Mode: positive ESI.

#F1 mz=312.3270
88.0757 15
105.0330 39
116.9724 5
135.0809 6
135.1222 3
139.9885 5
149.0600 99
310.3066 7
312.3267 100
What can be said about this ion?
Tentative composition C20H42NO+. A better scan would help confirm this. It comes off at 535 s.

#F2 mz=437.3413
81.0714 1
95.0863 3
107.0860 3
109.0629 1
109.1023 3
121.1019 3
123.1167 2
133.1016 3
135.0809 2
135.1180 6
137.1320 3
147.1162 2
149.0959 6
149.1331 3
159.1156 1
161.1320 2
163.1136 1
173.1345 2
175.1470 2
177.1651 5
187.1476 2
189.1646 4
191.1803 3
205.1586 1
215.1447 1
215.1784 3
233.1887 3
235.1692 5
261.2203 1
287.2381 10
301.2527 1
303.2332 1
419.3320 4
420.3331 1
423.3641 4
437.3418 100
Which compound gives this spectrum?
Likely formula C30H44O2 ([M+H]+, ion C30H45O2+). A better scan would help confirm this. (p = 0.70). It comes off at 536 s.
Candidates for C30H44O2 [M+H]+, with the chance of each: CC1CCC2(C)CCC3(C)C(=CC(=O)C4C5(C)C=CC(=O)C(C)(C)C5CCC43C)C2C1C (in silico): 10% | CC1(C)CCC2(C)CCC3(C)C(=CC(=O)C4C5(C)C=CC(=O)C(C)(C)C5CCC43C)C2C1 (in silico): 9% | not listed: 81%
Peak formulas, by exact mass: 81.0714: C6H9+ | 95.0863: C7H11+ | 107.0860: C8H11+ | 109.1023: C8H13+ | 121.1019: C9H13+ | 123.1167: C9H15+ | 133.1016: C10H13+ | 135.0809: C9H11O+ | 135.1180: C10H15+ | 137.1320: C10H17+ | 147.1162: C11H15+ | 149.0959: C10H13O+ | 149.1331: C11H17+ | 159.1156: C12H15+ | 161.1320: C12H17+ | 163.1136: C11H15O+ | 173.1345: C13H17+ | 175.1470: C13H19+ | 177.1651: C13H21+ | 187.1476: C14H19+ | 189.1646: C14H21+ | 191.1803: C14H23+ | 205.1586: C14H21O+ | 215.1447: C15H19O+ | 215.1784: C16H23+ | 233.1887: C16H25O+ | 235.1692: C15H23O2+ | 261.2203: C18H29O+ | 287.2381: C20H31O+ | 301.2527: C21H33O+ | 303.2332: C20H31O2+ | 419.3320: C30H43O+ | 437.3418: C30H45O2+ precursor

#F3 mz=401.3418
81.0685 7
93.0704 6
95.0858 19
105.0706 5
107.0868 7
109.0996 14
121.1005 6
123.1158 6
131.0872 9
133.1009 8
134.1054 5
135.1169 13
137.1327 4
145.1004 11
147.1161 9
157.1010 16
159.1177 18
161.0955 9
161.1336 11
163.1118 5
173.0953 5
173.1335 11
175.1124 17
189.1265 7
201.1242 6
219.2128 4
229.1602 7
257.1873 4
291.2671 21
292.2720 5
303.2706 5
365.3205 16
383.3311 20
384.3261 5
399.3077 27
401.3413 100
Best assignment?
Likely formula C27H44O2 ([M+H]+, ion C27H45O2+). (p = 0.85). It comes off at 538 s.
Candidates for C27H44O2 [M+H]+, with the chance of each: 7-Oxocholesterol, CC(C)CCCC(C)C1CCC2C3C(=O)C=C4CC(O)CCC4(C)C3CCC12C: 30% | CC(C)CCCC(C)C1CCC2C3C(=O)C=C4CCCC(O)C4(C)C3CCC12C: 8% | CC(C)CCCC(C)C1CCC2C3C(C=O)=C4CC(O)CCC4(C)C3CCC12C: 7% | CC(C)CCCC(C)C1CCC2C3CC=C4CC(O)CC(=O)C4(C)C3CCC12C: 3% | CC(C)CCCC(C)C1CCC2C3CC(=O)C4=CC(O)CCC4(C)C3CCC12C (in silico): 3% | not listed: 49%
Peak formulas, by exact mass: 81.0685: C6H9+ | 93.0704: C7H9+ | 95.0858: C7H11+ | 105.0706: C8H9+ | 107.0868: C8H11+ | 109.0996: C8H13+ | 121.1005: C9H13+ | 123.1158: C9H15+ | 131.0872: C10H11+ | 133.1009: C10H13+ | 135.1169: C10H15+ | 137.1327: C10H17+ | 145.1004: C11H13+ | 147.1161: C11H15+ | 157.1010: C12H13+ | 159.1177: C12H15+ | 161.0955: C11H13O+ | 161.1336: C12H17+ | 163.1118: C11H15O+ | 173.0953: C12H13O+ | 173.1335: C13H17+ | 175.1124: C12H15O+ | 189.1265: C13H17O+ | 219.2128: C16H27+ | 229.1602: C16H21O+ | 291.2671: C20H35O+ | 303.2706: C21H35O+ | 365.3205: C27H41+ | 383.3311: C27H43O+ | 401.3413: C27H45O2+ precursor

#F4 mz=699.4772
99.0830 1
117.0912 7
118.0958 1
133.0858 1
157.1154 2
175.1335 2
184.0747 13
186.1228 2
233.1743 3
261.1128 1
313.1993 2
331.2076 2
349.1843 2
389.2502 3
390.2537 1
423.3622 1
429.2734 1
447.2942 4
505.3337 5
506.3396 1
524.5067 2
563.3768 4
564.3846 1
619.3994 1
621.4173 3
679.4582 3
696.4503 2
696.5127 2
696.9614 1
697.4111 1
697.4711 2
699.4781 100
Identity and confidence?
A weak lead: PC 30:4, C38H68NO8P, [M+H]+. The selected precursor is its M+1 isotope peak. (p = 0.51). It comes off at 544 s.

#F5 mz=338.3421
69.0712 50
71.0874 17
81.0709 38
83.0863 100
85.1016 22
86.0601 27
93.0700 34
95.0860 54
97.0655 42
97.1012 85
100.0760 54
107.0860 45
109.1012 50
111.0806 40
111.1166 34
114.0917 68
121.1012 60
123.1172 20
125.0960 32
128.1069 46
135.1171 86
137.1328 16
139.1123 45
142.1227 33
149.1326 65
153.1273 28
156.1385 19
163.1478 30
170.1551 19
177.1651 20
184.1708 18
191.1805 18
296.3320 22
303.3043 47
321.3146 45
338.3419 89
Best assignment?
Likely formula C22H43NO ([M+H]+, ion C22H44NO+). (p = 0.97). It comes off at 552 s.
Peak formulas, by exact mass: 69.0712: C5H9+ | 71.0874: C5H11+ | 81.0709: C6H9+ | 83.0863: C6H11+ | 85.1016: C6H13+ | 86.0601: C4H8NO+ | 93.0700: C7H9+ | 95.0860: C7H11+ | 97.0655: C6H9O+ | 97.1012: C7H13+ | 100.0760: C5H10NO+ | 107.0860: C8H11+ | 109.1012: C8H13+ | 111.0806: C7H11O+ | 111.1166: C8H15+ | 114.0917: C6H12NO+ | 121.1012: C9H13+ | 123.1172: C9H15+ | 125.0960: C8H13O+ | 128.1069: C7H14NO+ | 135.1171: C10H15+ | 137.1328: C10H17+ | 139.1123: C9H15O+ | 142.1227: C8H16NO+ | 149.1326: C11H17+ | 153.1273: C10H17O+ | 156.1385: C9H18NO+ | 163.1478: C12H19+ | 170.1551: C10H20NO+ | 177.1651: C13H21+ | 184.1708: C11H22NO+ | 296.3320: C20H42N+ | 303.3043: C22H39+ | 321.3146: C22H41O+ | 338.3419: C22H44NO+ precursor

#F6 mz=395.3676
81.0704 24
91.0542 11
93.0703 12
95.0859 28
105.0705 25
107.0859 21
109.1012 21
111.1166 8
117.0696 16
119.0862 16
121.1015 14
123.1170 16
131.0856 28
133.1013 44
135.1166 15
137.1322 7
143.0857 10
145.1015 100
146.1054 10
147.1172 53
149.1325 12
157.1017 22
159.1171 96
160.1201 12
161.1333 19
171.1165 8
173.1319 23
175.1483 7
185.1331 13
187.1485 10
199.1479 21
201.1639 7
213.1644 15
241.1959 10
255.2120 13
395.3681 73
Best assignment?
Tentative composition C29H47+. (p = 0.88). It comes off at 555 s.
Candidates, with the chance of each: Ikshusterol, CCC(CCC(C)C1CCC2C3C(O)C=C4CC(O)CCC4(C)C3CCC12C)C(C)C as [M+H-2H2O]+: 19% | Stigmast-4-ene-3,6-diol, CCC(CCC(C)C1CCC2C3CC(O)C4=CC(O)CCC4(C)C3CCC12C)C(C)C as [M+H-2H2O]+: 4% | CCC(CCC(C)C1CCC2C3C=CC4=CC=CCC4(C)C3CCC12C)C(C)C as [M+H]+: 4% | not listed: 73%
Peak formulas, by exact mass: 81.0704: C6H9+ | 91.0542: C7H7+ | 93.0703: C7H9+ | 95.0859: C7H11+ | 105.0705: C8H9+ | 107.0859: C8H11+ | 109.1012: C8H13+ | 111.1166: C8H15+ | 117.0696: C9H9+ | 119.0862: C9H11+ | 121.1015: C9H13+ | 123.1170: C9H15+ | 131.0856: C10H11+ | 133.1013: C10H13+ | 135.1166: C10H15+ | 137.1322: C10H17+ | 143.0857: C11H11+ | 145.1015: C11H13+ | 147.1172: C11H15+ | 149.1325: C11H17+ | 157.1017: C12H13+ | 159.1171: C12H15+ | 161.1333: C12H17+ | 171.1165: C13H15+ | 173.1319: C13H17+ | 175.1483: C13H19+ | 185.1331: C14H17+ | 187.1485: C14H19+ | 199.1479: C15H19+ | 201.1639: C15H21+ | 213.1644: C16H21+ | 241.1959: C18H25+ | 255.2120: C19H27+ | 395.3681: C29H47+ precursor

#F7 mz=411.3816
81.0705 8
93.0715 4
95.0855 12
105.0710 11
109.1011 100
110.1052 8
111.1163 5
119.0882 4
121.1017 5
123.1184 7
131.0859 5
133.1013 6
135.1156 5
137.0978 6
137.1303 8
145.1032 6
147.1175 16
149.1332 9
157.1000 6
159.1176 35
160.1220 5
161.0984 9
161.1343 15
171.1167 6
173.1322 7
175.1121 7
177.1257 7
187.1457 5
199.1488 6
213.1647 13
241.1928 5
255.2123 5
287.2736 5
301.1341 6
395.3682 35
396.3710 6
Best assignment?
Likely formula C26H50O3 ([M+H]+, ion C26H51O3+). A better scan would help confirm this. (p = 0.85). It comes off at 557 s.
Peak formulas, by exact mass: 81.0705: C6H9+ | 93.0715: C7H9+ | 95.0855: C7H11+ | 105.0710: C8H9+ | 109.1011: C8H13+ | 111.1163: C8H15+ | 121.1017: C9H13+ | 123.1184: C9H15+ | 131.0859: C10H11+ | 133.1013: C10H13+ | 135.1156: C10H15+ | 137.0978: C9H13O+ | 145.1032: C11H13+ | 147.1175: C11H15+ | 149.1332: C11H17+ | 159.1176: C12H15+ | 161.1343: C12H17+ | 173.1322: C13H17+

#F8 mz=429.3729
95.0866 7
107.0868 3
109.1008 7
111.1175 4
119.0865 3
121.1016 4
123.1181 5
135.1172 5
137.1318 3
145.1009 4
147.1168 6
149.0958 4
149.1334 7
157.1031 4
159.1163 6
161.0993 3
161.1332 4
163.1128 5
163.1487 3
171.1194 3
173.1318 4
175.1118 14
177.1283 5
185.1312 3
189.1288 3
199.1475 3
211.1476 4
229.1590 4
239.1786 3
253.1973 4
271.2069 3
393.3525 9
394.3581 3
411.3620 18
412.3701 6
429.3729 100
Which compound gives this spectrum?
Tentatively CCC(CCC(C)C1CCC2C3C(=O)C=C4CC(O)CCC4(C)C3CCC12C)C(C)C or a related isomer (C29H48O2, [M+H]+). Class: Steroids and steroid derivatives. (p = 0.51). It comes off at 564 s.
Candidates for C29H48O2 [M+H]+, with the chance of each: CCC(CCC(C)C1CCC2C3C(=O)C=C4CC(O)CCC4(C)C3CCC12C)C(C)C: 35% | CCC(CCC(C)C1CCC2C3C(C=O)=C4CC(O)CCC4(C)C3CCC12C)C(C)C: 7% | Stigmastane-3,6-dione, CCC(CCC(C)C1CCC2C3CC(=O)C4CC(=O)CCC4(C)C3CCC12C)C(C)C: 5% | not listed: 53%
Peak formulas, by exact mass: 95.0866: C7H11+ | 107.0868: C8H11+ | 109.1008: C8H13+ | 111.1175: C8H15+ | 119.0865: C9H11+ | 121.1016: C9H13+ | 123.1181: C9H15+ | 135.1172: C10H15+ | 137.1318: C10H17+ | 145.1009: C11H13+ | 147.1168: C11H15+ | 149.0958: C10H13O+ | 149.1334: C11H17+ | 157.1031: C12H13+ | 159.1163: C12H15+ | 161.1332: C12H17+ | 163.1128: C11H15O+ | 163.1487: C12H19+ | 173.1318: C13H17+ | 175.1118: C12H15O+ | 177.1283: C12H17O+ | 185.1312: C14H17+ | 189.1288: C13H17O+ | 199.1475: C15H19+ | 211.1476: C16H19+ | 229.1590: C16H21O+ | 271.2069: C19H27O+ | 393.3525: C29H45+ | 411.3620: C29H47O+ | 429.3729: C29H49O2+ precursor

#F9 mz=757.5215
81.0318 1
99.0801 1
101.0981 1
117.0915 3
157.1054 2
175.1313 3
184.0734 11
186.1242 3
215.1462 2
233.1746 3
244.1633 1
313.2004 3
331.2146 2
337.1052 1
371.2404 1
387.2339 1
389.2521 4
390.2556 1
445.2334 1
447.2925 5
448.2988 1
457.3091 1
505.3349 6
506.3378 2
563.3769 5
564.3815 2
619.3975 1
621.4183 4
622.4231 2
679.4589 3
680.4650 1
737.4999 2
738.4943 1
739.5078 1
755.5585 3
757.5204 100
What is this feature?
Tentative composition C42H75N2NaO6P+. Another ion of the same compound would help confirm this. (p = 0.84). It comes off at 566 s.
Peak formulas, by exact mass: 99.0801: C6H11O+ | 101.0981: C6H13O+ | 117.0915: C6H13O2+ | 175.1313: C9H19O3+ | 186.1242: C11H17NNa+ | 215.1462: C15H19O+ | 757.5204: C42H75N2NaO6P+ precursor

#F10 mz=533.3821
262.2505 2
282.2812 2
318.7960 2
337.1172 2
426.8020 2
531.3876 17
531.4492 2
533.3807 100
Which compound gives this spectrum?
Tentative composition C30H54NaO6+. Another ion of the same compound would help confirm this. It comes off at 570 s.

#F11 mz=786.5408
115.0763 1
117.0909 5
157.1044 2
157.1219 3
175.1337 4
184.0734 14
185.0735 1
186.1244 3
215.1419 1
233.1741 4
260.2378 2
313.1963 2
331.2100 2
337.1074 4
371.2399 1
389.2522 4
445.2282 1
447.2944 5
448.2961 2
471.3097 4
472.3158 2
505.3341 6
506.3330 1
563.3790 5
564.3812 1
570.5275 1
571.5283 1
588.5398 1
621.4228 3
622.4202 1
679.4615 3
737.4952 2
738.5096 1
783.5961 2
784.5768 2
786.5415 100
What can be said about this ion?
Tentative composition C44H78NNaO7P+. Another ion of the same compound would help confirm this. (p = 0.80). It comes off at 577 s.
Peak formulas, by exact mass: 115.0763: C6H11O2+ | 117.0909: C6H13O2+ | 157.1219: C9H17O2+ | 175.1337: C9H19O3+ | 186.1244: C11H17NNa+ | 233.1741: C12H25O4+ | 506.3330: C27H50NNaO4P+ | 786.5415: C44H78NNaO7P+ precursor

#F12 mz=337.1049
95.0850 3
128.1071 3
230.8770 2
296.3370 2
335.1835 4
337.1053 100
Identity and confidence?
Tentative composition C18H18NaO5+. A better scan would help confirm this. It comes off at 578 s.

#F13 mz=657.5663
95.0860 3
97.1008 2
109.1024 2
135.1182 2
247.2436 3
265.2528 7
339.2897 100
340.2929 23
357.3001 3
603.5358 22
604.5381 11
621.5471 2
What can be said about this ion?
Tentative composition C39H77O7+. It comes off at 583 s.
Peak formulas, by exact mass: 265.2528: C18H33O+ | 339.2897: C21H39O3+ | 603.5358: C39H71O4+

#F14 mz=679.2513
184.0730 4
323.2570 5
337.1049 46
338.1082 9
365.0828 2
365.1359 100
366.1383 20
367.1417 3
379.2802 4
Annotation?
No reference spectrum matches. Tentative formulas, best first: C33H44O13P+ (94% of fragment height). It comes off at 583 s.

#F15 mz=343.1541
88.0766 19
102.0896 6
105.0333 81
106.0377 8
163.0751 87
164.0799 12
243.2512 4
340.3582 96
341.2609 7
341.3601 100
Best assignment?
Ion formula C20H23O5+; adduct and structure open. Much of the strong signal is not assigned to this ion. It comes off at 587 s.

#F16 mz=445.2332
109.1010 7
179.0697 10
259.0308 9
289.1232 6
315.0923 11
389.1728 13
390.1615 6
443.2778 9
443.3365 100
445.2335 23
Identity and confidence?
Ion formula C20H39NaO7P+; adduct and structure open. Another ion of the same compound would help confirm this. Much of the strong signal is not assigned to this ion. It comes off at 589 s.

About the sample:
Organism or sample type: Homo sapiens
Instrument: maXis
Preparation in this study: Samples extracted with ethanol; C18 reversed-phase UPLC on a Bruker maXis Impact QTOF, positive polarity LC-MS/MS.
Clinical group: healthy late preterm infant
Material: feces
Method: C18 RP-UPLC maXis Impact positive mode
